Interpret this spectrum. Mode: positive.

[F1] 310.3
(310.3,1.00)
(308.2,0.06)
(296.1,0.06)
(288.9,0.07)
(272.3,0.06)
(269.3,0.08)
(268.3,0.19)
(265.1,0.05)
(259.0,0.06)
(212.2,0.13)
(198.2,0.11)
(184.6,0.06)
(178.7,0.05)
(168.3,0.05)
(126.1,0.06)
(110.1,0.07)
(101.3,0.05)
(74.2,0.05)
Ion formula probably C20H40NO+. This scan alone may not settle the call. Retention 1146 s.

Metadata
Acquired on: maXis
This injection: run type: blank
Project: Lichen isolates
MassIVE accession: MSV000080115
